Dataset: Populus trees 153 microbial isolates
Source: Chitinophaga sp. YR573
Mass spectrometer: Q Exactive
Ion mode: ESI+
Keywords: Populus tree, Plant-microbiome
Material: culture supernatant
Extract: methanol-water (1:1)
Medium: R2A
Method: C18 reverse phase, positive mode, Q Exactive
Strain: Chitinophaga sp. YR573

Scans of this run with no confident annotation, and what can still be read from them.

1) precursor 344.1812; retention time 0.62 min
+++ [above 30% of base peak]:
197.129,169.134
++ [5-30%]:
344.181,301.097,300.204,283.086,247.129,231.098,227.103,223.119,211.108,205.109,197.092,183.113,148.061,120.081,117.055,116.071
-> Tentatively Pro-Val-Glu, CC(C)C(NC(=O)C1CCCN1)C(=O)NC(CCC(=O)O)C(=O)O or a related isomer (C15H25N3O6, [M+H]+).
Fragment ions: 116.071 = C5H10NO2+; 117.055 = C5H9O3+; 148.061 = C5H10NO4+; 169.134 = C9H17N2O+; 183.113 = C9H15N2O2+; 197.092 = C9H13N2O3+; 197.129 = C10H17N2O2+; 211.108 = C10H15N2O3+; 227.103 = C10H15N2O4+; 231.098 = C9H15N2O5+; 247.129 = C10H19N2O5+; 344.181 = precursor

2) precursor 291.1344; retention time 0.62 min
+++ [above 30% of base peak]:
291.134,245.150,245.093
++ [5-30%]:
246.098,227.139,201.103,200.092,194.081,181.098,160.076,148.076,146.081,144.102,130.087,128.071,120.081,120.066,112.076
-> Ion C15H19N2O4+, likely [M+H]+ of C15H18N2O4; structure open.
Fragment ions: 112.076 = C6H10NO+; 128.071 = C6H10NO2+; 130.087 = C6H12NO2+; 144.102 = C7H14NO2+; 146.081 = C6H12NO3+; 148.076 = C9H10NO+; 160.076 = C10H10NO+; 181.098 = C9H13N2O2+; 194.081 = C10H12NO3+; 200.092 = C9H14NO4+; 201.103 = C12H13N2O+; 245.093 = C13H13N2O3+; 291.134 = precursor

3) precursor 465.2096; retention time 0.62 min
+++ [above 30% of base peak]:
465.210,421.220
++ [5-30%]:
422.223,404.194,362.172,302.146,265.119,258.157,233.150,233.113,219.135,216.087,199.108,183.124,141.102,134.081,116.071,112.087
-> Ion C20H29N6O7+, likely [M+H]+ of C20H28N6O7; structure open.
Fragment ions: 112.087 = C5H10N3+; 116.071 = C5H10NO2+; 134.081 = C5H12NO3+; 141.102 = C7H13N2O+; 183.124 = C8H15N4O+; 199.108 = C9H15N2O3+; 216.087 = C9H14NO5+; 219.135 = C9H19N2O4+; 233.113 = C9H17N2O5+; 233.150 = C10H21N2O4+; 258.157 = C10H20N5O3+; 265.119 = C13H17N2O4+; 302.146 = C11H20N5O5+; 362.172 = C18H24N3O5+; 404.194 = C19H26N5O5+; 421.220 = C19H29N6O5+; 465.210 = precursor

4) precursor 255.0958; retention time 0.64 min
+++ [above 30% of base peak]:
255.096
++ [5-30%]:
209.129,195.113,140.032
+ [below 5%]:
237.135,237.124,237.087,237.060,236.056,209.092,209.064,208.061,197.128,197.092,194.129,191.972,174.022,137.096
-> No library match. Formula: undetermined. Losses from the precursor: H2O to 237.087.

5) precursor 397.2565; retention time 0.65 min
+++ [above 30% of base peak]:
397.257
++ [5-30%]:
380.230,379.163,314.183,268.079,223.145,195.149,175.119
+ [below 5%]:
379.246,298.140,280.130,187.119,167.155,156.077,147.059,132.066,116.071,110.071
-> Ion formula probably C18H33N6O4+.
Fragment ions: 110.071 = C5H8N3+; 116.071 = C5H10NO2+; 132.066 = C5H10NO3+; 156.077 = C6H10N3O2+; 167.155 = C10H19N2+; 175.119 = C6H15N4O2+; 187.119 = C7H15N4O2+; 195.149 = C11H19N2O+; 223.145 = C12H19N2O2+; 280.130 = C13H18N3O4+; 314.183 = C13H24N5O4+; 379.246 = C18H31N6O3+; 380.230 = C18H30N5O4+; 397.257 = precursor

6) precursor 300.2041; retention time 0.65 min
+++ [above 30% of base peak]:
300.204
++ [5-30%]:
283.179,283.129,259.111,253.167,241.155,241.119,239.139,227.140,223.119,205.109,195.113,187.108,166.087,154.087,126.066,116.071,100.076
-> Ion formula probably C13H26N5O3+. This ion alone may not settle the call.
Fragment ions: 100.076 = C5H10NO+; 116.071 = C5H10NO2+; 126.066 = C5H8N3O+; 154.087 = C8H12NO2+; 166.087 = C9H12NO2+; 187.108 = C8H15N2O3+; 195.113 = C10H15N2O2+; 205.109 = C10H13N4O+; 223.119 = C10H15N4O2+; 227.140 = C11H19N2O3+; 239.139 = C12H19N2O3+; 241.155 = C12H21N2O3+; 253.167 = C12H21N4O2+; 300.204 = precursor

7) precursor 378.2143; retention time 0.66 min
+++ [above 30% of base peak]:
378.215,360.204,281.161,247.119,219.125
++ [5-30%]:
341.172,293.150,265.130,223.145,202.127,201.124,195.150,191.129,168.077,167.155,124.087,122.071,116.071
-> Ion formula probably C18H28N5O4+.
Fragment ions: 116.071 = C5H10NO2+; 122.071 = C6H8N3+; 124.087 = C6H10N3+; 167.155 = C10H19N2+; 168.077 = C7H10N3O2+; 191.129 = C10H15N4+; 195.150 = C11H19N2O+; 201.124 = C9H17N2O3+; 219.125 = C11H15N4O+; 223.145 = C12H19N2O2+; 247.119 = C12H15N4O2+; 265.130 = C12H17N4O3+; 281.161 = C13H21N4O3+; 293.150 = C15H21N2O4+; 360.204 = C18H26N5O3+; 378.215 = precursor

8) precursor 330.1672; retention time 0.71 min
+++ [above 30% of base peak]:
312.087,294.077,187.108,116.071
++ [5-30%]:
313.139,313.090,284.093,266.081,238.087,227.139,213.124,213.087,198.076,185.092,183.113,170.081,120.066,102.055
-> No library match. Formula: undetermined. By mass alone: 170.081 C8H12NO3+, 116.071 C5H10NO2+, 102.055 C4H8NO2+.

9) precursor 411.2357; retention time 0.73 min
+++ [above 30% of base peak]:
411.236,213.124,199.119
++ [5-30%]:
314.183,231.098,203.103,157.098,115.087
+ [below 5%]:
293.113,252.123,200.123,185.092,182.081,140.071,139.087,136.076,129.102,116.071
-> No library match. Tentative formulas, best first: C18H31N6O5+ 0.25. By mass alone: 157.098 C7H13N2O2+, 115.087 C5H11N2O+.

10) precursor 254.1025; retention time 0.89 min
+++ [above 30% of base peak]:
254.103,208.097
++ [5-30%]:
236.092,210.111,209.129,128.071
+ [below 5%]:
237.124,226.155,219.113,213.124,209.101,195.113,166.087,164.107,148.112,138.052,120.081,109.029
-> Ion C12H16NO5+, likely [M+H]+ of C12H15NO5; structure open.
Fragment ions: 109.029 = C6H5O2+; 128.071 = C6H10NO2+; 148.112 = C10H14N+; 164.107 = C10H14NO+; 166.087 = C9H12NO2+; 208.097 = C11H14NO3+; 236.092 = C12H14NO4+; 254.103 = precursor

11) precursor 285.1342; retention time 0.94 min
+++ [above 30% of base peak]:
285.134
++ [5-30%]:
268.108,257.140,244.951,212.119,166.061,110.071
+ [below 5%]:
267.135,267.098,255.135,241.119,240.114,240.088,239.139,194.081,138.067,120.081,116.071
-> Tentatively CYCLO(-HIS-PHE), O=C1NC(Cc2cnc[nH]2)C(=O)NC1Cc1ccccc1 or a related isomer (C15H16N4O2, [M+H]+). Class: Carboxylic acids and derivatives.
Candidates, with the chance of each: CYCLO(-HIS-PHE), O=C1NC(Cc2cnc[nH]2)C(=O)NC1Cc1ccccc1 as [M+H]+ 62%; Phe-his, NC(Cc1ccccc1)C(=O)NC(Cc1cnc[nH]1)C(=O)O as [M+H-H2O]+ 7%; not listed 31%
Fragment ions: 110.071 = C5H8N3+; 116.071 = C5H10NO2+; 138.067 = C6H8N3O+; 166.061 = C7H8N3O2+; 212.119 = C13H14N3+; 240.114 = C14H14N3O+; 257.140 = C14H17N4O+; 268.108 = C15H14N3O2+; 285.134 = precursor

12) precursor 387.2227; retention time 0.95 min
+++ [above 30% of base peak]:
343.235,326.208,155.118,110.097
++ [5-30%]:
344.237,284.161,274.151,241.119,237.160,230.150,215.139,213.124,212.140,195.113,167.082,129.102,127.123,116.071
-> Ion formula probably C17H31N4O6+. A better scan would help confirm this.
Fragment ions: 110.097 = C7H12N+; 116.071 = C5H10NO2+; 127.123 = C7H15N2+; 129.102 = C6H13N2O+; 155.118 = C8H15N2O+; 167.082 = C8H11N2O2+; 195.113 = C10H15N2O2+; 212.140 = C10H18N3O2+; 213.124 = C10H17N2O3+; 215.139 = C10H19N2O3+; 230.150 = C10H20N3O3+; 237.160 = C13H21N2O2+; 241.119 = C11H17N2O4+; 284.161 = C13H22N3O4+; 326.208 = C16H28N3O4+; 343.235 = C16H31N4O4+

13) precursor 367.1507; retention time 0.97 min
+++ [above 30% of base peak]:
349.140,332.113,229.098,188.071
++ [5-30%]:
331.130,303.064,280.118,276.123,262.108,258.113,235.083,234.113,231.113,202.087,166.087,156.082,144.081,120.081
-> Likely 1-beta-D-Glucopyranosyl-L-tryptophan, NC(Cc1cn(C2OC(CO)C(O)C(O)C2O)c2ccccc12)C(=O)O or a close isomer (C17H22N2O7, [M+H]+).
Candidates for C17H22N2O7 [M+H]+, with the chance of each: Tryptophan 2-C-mannoside, NC(Cc1c(C2OC(CO)C(O)C(O)C2O)[nH]c2ccccc12)C(=O)O 30%; 1-beta-D-Glucopyranosyl-L-tryptophan, NC(Cc1cn(C2OC(CO)C(O)C(O)C2O)c2ccccc12)C(=O)O 22%; O=C(O)C1Cc2c([nH]c3ccccc23)C(C(O)C(O)C(O)C(O)CO)N1 3%; not listed 45%
Fragment ions: 144.081 = C10H10N+; 156.082 = C11H10N+; 166.087 = C9H12NO2+; 188.071 = C11H10NO2+; 202.087 = C12H12NO2+; 229.098 = C13H13N2O2+; 231.113 = C13H15N2O2+; 234.113 = C13H16NO3+; 258.113 = C15H16NO3+; 262.108 = C14H16NO4+; 276.123 = C15H18NO4+; 280.118 = C14H18NO5+; 331.130 = C17H19N2O5+; 332.113 = C17H18NO6+; 349.140 = C17H21N2O6+

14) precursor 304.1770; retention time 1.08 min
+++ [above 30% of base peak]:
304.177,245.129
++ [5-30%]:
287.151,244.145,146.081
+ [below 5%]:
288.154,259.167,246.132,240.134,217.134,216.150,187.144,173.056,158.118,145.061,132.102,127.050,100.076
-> Tentatively N=C(N)NCCCC1NC(=O)C(Cc2ccccc2)NC1=O or a related isomer (C15H21N5O2, [M+H]+). Class: Carboxylic acids and derivatives.
Candidates for C15H21N5O2 [M+H]+, with the chance of each: N=C(N)NCCCC1NC(=O)C(Cc2ccccc2)NC1=O 66%; not listed 34%
Fragment ions: 132.102 = C6H14NO2+; 217.134 = C13H17N2O+; 244.145 = C14H18N3O+; 245.129 = C14H17N2O2+; 287.151 = C15H19N4O2+; 304.177 = precursor

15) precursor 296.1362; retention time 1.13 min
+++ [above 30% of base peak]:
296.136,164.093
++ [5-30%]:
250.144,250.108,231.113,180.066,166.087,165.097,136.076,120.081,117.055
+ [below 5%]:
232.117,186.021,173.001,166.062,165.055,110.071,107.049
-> Ion C12H18N5O4+, likely [M+H]+ of C12H17N5O4; structure open. A better scan would help confirm this.
Candidates for C12H17N5O4 [M+H]+, with the chance of each: N6,N6-Dimethyladenosine, CN(C)c1ncnc2c1ncn2C1OC(CO)C(O)C1O 9%; n6-ethyladenosine, CCNc1ncnc2c1ncn2C1OC(CO)C(O)C1O 3%; not listed 88%
Fragment ions: 117.055 = C5H9O3+; 136.076 = C8H10NO+; 164.093 = C7H10N5+; 166.087 = C9H12NO2+; 180.066 = C9H10NO3+; 296.136 = precursor

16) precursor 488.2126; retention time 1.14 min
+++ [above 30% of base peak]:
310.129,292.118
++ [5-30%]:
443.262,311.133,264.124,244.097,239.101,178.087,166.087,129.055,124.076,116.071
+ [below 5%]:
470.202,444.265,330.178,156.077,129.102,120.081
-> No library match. Formula: undetermined. By mass alone: 129.055 C6H9O3+, 124.076 C7H10NO+, 116.071 C5H10NO2+.

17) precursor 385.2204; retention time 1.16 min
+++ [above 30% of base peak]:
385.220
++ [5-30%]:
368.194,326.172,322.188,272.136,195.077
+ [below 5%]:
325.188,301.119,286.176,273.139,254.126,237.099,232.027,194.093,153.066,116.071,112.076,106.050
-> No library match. Formula: undetermined. Losses from the precursor: NH3 to 368.194. By mass alone: 153.066 C7H9N2O2+, 116.071 C5H10NO2+, 112.076 C6H10NO+, 106.050 C3H8NO3+.

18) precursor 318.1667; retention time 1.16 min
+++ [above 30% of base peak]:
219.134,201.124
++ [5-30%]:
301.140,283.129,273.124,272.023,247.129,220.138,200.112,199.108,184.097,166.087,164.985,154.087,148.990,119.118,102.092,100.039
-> Ion C13H24N3O6+, likely [M+H]+ of C13H23N3O6; structure open.
Fragment ions: 100.039 = C4H6NO2+; 102.092 = C5H12NO+; 119.118 = C5H15N2O+; 154.087 = C8H12NO2+; 166.087 = C9H12NO2+; 184.097 = C9H14NO3+; 199.108 = C9H15N2O3+; 201.124 = C9H17N2O3+; 219.134 = C9H19N2O4+; 247.129 = C10H19N2O5+; 283.129 = C13H19N2O5+; 301.140 = C13H21N2O6+

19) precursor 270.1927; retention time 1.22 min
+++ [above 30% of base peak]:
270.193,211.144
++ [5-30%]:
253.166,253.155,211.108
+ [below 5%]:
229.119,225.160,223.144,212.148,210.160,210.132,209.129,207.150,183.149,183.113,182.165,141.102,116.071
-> Ion C12H24N5O2+, likely [M+H]+ of C12H23N5O2; structure open. Class: Carboxylic acids and derivatives.
Candidates for C12H23N5O2 [M+H]+, with the chance of each: cyclo(L-Leu-Arg), CC(C)CC1NC(=O)C(CCCNC(=N)N)NC1=O 10%; not listed 90%
Fragment ions: 116.071 = C5H10NO2+; 141.102 = C7H13N2O+; 182.165 = C10H20N3+; 183.113 = C9H15N2O2+; 183.149 = C10H19N2O+; 210.160 = C11H20N3O+; 211.144 = C11H19N2O2+; 253.166 = C12H21N4O2+; 270.193 = precursor

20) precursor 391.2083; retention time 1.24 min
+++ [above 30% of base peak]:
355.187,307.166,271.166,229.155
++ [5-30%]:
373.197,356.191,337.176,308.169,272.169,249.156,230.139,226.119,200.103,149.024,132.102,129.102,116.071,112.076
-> Ion formula probably C17H31N2O8+.
Fragment ions: 112.076 = C6H10NO+; 116.071 = C5H10NO2+; 129.102 = C6H13N2O+; 132.102 = C6H14NO2+; 149.024 = C8H5O3+; 229.155 = C11H21N2O3+; 230.139 = C11H20NO4+; 271.166 = C13H23N2O4+; 307.166 = C16H23N2O4+; 337.176 = C17H25N2O5+; 355.187 = C17H27N2O6+; 373.197 = C17H29N2O7+

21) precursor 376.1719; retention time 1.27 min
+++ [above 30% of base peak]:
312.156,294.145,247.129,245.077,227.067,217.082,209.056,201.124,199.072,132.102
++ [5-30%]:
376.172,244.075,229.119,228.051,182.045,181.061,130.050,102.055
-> Tentatively Asp-Glu-Ile, CCC(C)C(NC(=O)C(CCC(=O)O)NC(=O)C(N)CC(=O)O)C(=O)O or a related isomer (C15H25N3O8, [M+H]+).
Fragment ions: 102.055 = C4H8NO2+; 130.050 = C5H8NO3+; 132.102 = C6H14NO2+; 181.061 = C8H9N2O3+; 182.045 = C8H8NO4+; 199.072 = C8H11N2O4+; 201.124 = C9H17N2O3+; 217.082 = C8H13N2O5+; 227.067 = C9H11N2O5+; 228.051 = C9H10NO6+; 229.119 = C10H17N2O4+; 245.077 = C9H13N2O6+; 247.129 = C10H19N2O5+; 294.145 = C14H20N3O4+; 312.156 = C14H22N3O5+; 376.172 = precursor

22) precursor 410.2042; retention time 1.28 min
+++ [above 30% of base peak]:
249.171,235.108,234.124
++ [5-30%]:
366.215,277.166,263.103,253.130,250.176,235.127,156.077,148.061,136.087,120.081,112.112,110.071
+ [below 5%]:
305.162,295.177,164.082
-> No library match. Tentative formulas, best first: C18H28N5O6+ 0.08. Losses from the precursor: CO2 to 366.215. By mass alone: 156.077 C6H10N3O2+, 148.061 C5H10NO4+, 136.087 C7H10N3+, 112.112 C7H14N+, 110.071 C5H8N3+.

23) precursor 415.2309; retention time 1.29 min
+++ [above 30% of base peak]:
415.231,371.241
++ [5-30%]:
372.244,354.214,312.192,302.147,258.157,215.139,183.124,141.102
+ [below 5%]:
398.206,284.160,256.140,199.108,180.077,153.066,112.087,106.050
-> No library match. Tentative formulas, best first: C17H31N6O6+ 0.51. Top candidate: [M+H]+ of C17H30N6O6. Assuming C17H31N6O6+: assigned ions: 371.241 C16H31N6O4+, 354.214 C16H28N5O4+, 312.192 C15H26N3O4+, 302.147 C11H20N5O5+, 284.160 C13H22N3O4+, 258.157 C10H20N5O3+, 256.140 C10H18N5O3+, 215.139 C10H19N2O3+, 199.108 C9H15N2O3+, 183.124 C8H15N4O+, 180.077 C8H10N3O2+, 153.066 C7H9N2O2+, 141.102 C7H13N2O+, 112.087 C5H10N3+, 106.050 C3H8NO3+. Losses from the precursor: CO2 to 371.241.

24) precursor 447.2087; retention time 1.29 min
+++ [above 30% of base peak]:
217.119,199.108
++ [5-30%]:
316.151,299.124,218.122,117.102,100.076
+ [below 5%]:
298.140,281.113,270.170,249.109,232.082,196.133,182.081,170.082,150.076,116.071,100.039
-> Ion formula probably C18H31N4O9+.
Fragment ions: 100.039 = C4H6NO2+; 100.076 = C5H10NO+; 117.102 = C5H13N2O+; 199.108 = C9H15N2O3+; 217.119 = C9H17N2O4+; 299.124 = C13H19N2O6+; 316.151 = C13H22N3O6+

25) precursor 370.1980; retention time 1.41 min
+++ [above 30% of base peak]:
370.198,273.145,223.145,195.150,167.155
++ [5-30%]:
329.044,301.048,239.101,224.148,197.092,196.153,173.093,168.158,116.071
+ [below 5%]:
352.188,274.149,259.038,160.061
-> Ion C17H28N3O6+, likely [M+H]+ of C17H27N3O6; structure open.
Fragment ions: 116.071 = C5H10NO2+; 160.061 = C6H10NO4+; 167.155 = C10H19N2+; 173.093 = C7H13N2O3+; 195.150 = C11H19N2O+; 197.092 = C9H13N2O3+; 223.145 = C12H19N2O2+; 273.145 = C12H21N2O5+; 352.188 = C17H26N3O5+; 370.198 = precursor
